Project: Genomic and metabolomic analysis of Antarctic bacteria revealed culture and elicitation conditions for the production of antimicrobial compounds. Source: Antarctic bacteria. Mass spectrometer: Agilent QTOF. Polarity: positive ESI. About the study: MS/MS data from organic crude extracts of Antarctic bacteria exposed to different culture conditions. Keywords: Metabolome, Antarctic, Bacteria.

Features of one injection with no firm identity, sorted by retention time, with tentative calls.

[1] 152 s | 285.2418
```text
57.033|100 [C3H5O+]
55.053|95 [C4H7+]
57.070|68 [C4H9+]
67.054|37 [C5H7+]
69.067|35
61.007|35
111.041|32
166.888|25
118.040|17
214.058|17
80.063|16
267.109|7
197.131|3
```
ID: Likely formula C17H32O3 ([M+H]+, ion C17H33O3+).

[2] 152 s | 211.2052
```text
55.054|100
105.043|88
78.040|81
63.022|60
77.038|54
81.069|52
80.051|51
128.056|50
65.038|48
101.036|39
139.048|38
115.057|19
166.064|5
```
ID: Tentative composition C14H27O+. Another ion of the same compound would help confirm this. Some main peaks are unassigned, so the spectrum may be mixed.

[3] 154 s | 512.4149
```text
57.069|100 [C4H9+]
89.060|41 [C4H9O2+]
59.049|32 [C3H7O+]
71.085|25 [C5H11+]
67.053|18 [C5H7+]
158.093|14
133.063|12 [C9H9O+]
70.066|10
458.122|10
73.064|9 [C4H9O+]
69.033|9 [C4H5O+]
236.798|9
133.036|9
81.031|9
118.063|8
87.043|8 [C4H7O2+]
151.008|8
55.053|8 [C4H7+]
225.090|7
339.112|7
207.094|7
338.090|7
157.090|7
60.051|6
51.939|6
105.066|6
71.057|6
205.072|6 [C8H13O6+]
332.227|6
135.040|5
469.231|5
235.130|5 [C14H19O3+]
174.123|5
103.049|5
81.068|4 [C6H9+]
237.094|4
```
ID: Likely formula C26H54O8 ([M+NH4]+, ion C26H58NO8+). Likely class: Organooxygen compounds. This scan alone may not settle the call.
Possible structures for C26H54O8 [M+NH4]+ (probability): 0.39 Dodecylheptaglycol, CCCCCCCCCCCCOCCOCCOCCOCCOCCOCCOCCO; 0.61 other
